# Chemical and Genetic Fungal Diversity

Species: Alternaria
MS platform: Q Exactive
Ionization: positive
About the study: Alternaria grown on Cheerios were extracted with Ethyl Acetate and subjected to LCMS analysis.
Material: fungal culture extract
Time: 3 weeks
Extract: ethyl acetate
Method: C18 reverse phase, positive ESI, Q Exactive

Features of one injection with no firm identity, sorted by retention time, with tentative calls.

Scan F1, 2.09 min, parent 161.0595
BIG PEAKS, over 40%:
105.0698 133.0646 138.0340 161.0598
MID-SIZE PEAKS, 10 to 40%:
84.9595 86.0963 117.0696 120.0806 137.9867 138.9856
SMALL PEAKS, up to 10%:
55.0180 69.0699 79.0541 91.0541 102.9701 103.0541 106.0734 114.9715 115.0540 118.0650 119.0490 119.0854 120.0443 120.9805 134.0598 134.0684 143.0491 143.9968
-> Mass differences fit H2O to 143.0491, CO to 133.0646, CO2 to 117.0696, CH2O2 to 115.0540. Small ions: 117.0696 C9H9+, 115.0540 C9H7+, 105.0698 C8H9+, 103.0541 C8H7+, 91.0541 C7H7+, 86.0963 C5H12N+, 79.0541 C6H7+, 55.0180 C3H3O+. Commonly read as 86.0963 (leucine or isoleucine immonium), though other structures fit. No formula scored well. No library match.

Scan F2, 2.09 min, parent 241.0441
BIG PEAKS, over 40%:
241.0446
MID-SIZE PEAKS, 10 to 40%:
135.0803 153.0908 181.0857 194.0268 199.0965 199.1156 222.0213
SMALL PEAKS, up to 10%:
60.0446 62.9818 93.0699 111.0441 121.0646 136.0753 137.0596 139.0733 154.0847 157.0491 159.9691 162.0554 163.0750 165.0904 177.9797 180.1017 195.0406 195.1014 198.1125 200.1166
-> Small ions: 111.0441 C6H7O2+, 60.0446 C2H6NO+. No formula scored well. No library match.

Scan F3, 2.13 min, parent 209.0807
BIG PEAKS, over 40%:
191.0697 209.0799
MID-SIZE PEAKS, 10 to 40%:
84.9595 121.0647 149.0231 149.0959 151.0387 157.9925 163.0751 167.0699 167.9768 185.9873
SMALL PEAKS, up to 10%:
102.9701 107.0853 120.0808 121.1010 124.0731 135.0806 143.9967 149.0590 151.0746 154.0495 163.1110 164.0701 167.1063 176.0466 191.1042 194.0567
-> Mass differences fit H2O to 191.0697, C2H2O to 167.0699, CH2O2 to 163.0751, C2H4O2 to 149.0590. Small ions: 154.0495 C7H8NO3+, 149.0959 C10H13O+, 135.0806 C9H11O+, 121.0647 C8H9O+, 107.0853 C8H11+. No formula scored well. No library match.

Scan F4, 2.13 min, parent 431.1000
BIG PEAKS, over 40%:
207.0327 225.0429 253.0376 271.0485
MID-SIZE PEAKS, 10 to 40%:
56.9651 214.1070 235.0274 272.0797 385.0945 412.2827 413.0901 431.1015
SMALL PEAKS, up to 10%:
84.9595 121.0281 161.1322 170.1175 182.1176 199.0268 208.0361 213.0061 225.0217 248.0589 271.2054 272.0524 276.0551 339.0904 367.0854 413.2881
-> Mass differences fit H2O to 413.0901, CH2O2 to 385.0945. Small ions: 170.1175 C9H16NO2+. No formula scored well. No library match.

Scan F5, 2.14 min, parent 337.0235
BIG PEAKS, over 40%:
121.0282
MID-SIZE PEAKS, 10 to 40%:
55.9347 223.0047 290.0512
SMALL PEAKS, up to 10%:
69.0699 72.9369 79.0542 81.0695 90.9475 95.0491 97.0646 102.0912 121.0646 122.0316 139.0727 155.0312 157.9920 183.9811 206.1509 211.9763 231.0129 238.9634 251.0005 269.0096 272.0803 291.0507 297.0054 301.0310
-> Probably not a sample metabolite as such: calcium adduct ion, CaC10H16NO7Cl+.

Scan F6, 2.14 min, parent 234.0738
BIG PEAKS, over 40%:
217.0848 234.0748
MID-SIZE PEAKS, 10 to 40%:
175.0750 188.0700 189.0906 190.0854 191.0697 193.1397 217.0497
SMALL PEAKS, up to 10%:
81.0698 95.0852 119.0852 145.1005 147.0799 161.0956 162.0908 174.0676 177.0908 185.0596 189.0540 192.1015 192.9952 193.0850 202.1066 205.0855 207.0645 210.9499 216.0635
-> Mass differences fit H2O to 216.0635. Small ions: 119.0852 C9H11+, 95.0852 C7H11+, 81.0698 C6H9+. No formula scored well. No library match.

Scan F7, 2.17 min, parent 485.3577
BIG PEAKS, over 40%:
102.0912 [C5H12NO+] 485.3576 [C26H49N2O6+ precursor]
MID-SIZE PEAKS, 10 to 40%:
184.1691 [C11H22NO+ (piece *C1CC(C)(C)N(CCO)C(C)(C)C1)] 302.1951 [C15H28NO5+ (piece *OC(=O)CCC(=O)OC1CC(C)(C)N(CCO)C(C)(C)C1)]
SMALL PEAKS, up to 10%:
81.0695 123.1169 [C9H15+] 128.1068 [C7H14NO+]
-> Likely CC1(C)CC(OC(=O)CCC(=O)OC2CC(C)(C)N(CCO)C(C)(C)C2)CC(C)(C)N1CCO (C26H48N2O6, [M+H]+).
Structure candidates for C26H48N2O6 [M+H]+, most likely first: CC1(C)CC(OC(=O)CCC(=O)OC2CC(C)(C)N(CCO)C(C)(C)C2)CC(C)(C)N1CCO (72%); CCON1C(C)(C)CC(OC(=O)CCC(=O)OC2CC(C)(C)N(OCC)C(C)(C)C2)CC1(C)C (4%); other (24%)

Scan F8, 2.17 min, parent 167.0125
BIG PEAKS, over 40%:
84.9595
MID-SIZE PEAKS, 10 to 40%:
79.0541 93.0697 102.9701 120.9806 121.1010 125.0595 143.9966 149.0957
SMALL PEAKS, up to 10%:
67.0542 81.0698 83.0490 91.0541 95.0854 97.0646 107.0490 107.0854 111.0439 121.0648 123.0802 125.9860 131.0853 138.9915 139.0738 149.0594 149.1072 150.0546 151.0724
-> Probably not a sample metabolite as such: calcium adduct ion, CaC5H7N2O2+. This scan alone may not settle the call.

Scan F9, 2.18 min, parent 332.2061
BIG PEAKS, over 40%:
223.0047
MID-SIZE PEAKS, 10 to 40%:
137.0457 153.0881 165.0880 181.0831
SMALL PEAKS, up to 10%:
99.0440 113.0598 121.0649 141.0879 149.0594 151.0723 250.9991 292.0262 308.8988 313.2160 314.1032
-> Best ion formula, uncertain: C16H30NO6+. This scan alone may not settle the call. Some main peaks are unassigned, so the spectrum may be mixed.

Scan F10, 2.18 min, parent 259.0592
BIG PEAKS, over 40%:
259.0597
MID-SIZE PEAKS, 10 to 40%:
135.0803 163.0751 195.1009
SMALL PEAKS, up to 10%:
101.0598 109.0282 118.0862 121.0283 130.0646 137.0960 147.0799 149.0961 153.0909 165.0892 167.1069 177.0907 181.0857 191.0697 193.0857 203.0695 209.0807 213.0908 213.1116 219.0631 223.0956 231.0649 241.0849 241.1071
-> Composition C14H11O5+; not identified further. This scan alone may not settle the call.

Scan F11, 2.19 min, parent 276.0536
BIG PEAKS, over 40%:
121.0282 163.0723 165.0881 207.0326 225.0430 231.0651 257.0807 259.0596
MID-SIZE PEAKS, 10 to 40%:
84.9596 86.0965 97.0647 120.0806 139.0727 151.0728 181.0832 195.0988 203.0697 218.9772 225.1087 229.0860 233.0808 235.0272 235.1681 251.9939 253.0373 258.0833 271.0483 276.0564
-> Small ions: 120.0806 C8H10N+, 97.0647 C6H9O+, 86.0965 C5H12N+. No formula scored well. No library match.

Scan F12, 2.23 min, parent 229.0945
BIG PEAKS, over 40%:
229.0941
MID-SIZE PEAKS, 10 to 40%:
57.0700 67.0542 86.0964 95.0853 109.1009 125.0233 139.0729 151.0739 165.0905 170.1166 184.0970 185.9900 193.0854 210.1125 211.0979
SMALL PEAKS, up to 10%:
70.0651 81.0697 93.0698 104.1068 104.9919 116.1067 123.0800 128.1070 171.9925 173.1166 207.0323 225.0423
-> Small ions: 123.0800 C8H11O+, 116.1067 C6H14NO+, 109.1009 C8H13+, 104.1068 C5H14NO+, 95.0853 C7H11+, 93.0698 C7H9+, 86.0964 C5H12N+, 81.0697 C6H9+, 70.0651 C4H8N+, 67.0542 C5H7+, 57.0700 C4H9+. Commonly read as 104.1068 (choline), 86.0964 (leucine or isoleucine immonium), 70.0651 (proline immonium), though other structures fit. No formula scored well. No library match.

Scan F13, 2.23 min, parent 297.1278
BIG PEAKS, over 40%:
173.0547 [C6H9N2O4+] 205.0805 [C6H10N6NaO+ (C3H8O3 lost)] 223.0049 237.1070 [C7H14N6NaO2+ (C2H4O2 lost)] 249.1067 [C8H14N6NaO2+ (CH4O2 lost)]
MID-SIZE PEAKS, 10 to 40%:
69.0699 [C5H9+] 71.0855 [C5H11+] 81.0698 95.0855 99.0803 107.0855 121.1011 133.0647 207.0100 232.9280 235.0918 [C7H12N6NaO2+ (C2H6O2 lost)] 250.9381 250.9988 256.2635 267.1177 [C8H16N6NaO3+ (CH2O lost)] 270.0910 279.2309
SMALL PEAKS, up to 10%:
67.0544 [C5H7+] 109.1008 175.0695 206.0799 224.0073 269.0111
-> Best ion formula, uncertain: C9H18N6NaO4+.
Structure candidates for C9H18N6O4 [M+Na]+, most likely first: COCNc1nc(NCOC)nc(N(CO)CO)n1 (8%); COCN(COC)c1nc(N)nc(N(CO)CO)n1 (7%); COCN(CO)c1nc(N)nc(N(CO)COC)n1 (in silico) (7%); other (78%)

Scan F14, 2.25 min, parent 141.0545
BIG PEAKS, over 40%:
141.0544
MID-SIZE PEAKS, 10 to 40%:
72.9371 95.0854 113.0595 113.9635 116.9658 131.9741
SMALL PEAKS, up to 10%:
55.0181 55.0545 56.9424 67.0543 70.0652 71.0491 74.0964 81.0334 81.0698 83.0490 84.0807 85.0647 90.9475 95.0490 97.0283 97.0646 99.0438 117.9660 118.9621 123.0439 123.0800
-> Mass differences fit H2O to 123.0439, CO to 113.0595, CH2O2 to 95.0490, C2H2O3 to 67.0543. Small ions: 123.0439 C7H7O2+, 113.0595 C6H9O2+, 99.0438 C5H7O2+, 97.0646 C6H9O+, 97.0283 C5H5O2+, 95.0490 C6H7O+, 85.0647 C5H9O+, 83.0490 C5H7O+, 81.0698 C6H9+, 81.0334 C5H5O+, 74.0964 C4H12N+, 71.0491 C4H7O+, 67.0543 C5H7+, 55.0545 C4H7+, 55.0181 C3H3O+. No formula scored well. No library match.

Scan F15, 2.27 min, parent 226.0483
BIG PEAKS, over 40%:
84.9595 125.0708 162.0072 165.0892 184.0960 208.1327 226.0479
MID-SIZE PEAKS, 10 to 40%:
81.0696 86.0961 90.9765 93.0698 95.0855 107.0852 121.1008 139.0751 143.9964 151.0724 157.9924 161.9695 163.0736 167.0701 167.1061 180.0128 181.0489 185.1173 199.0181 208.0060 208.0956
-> Small ions: 86.0961 C5H12N+. Commonly read as 86.0961 (leucine or isoleucine immonium), though other structures fit. No formula scored well. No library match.
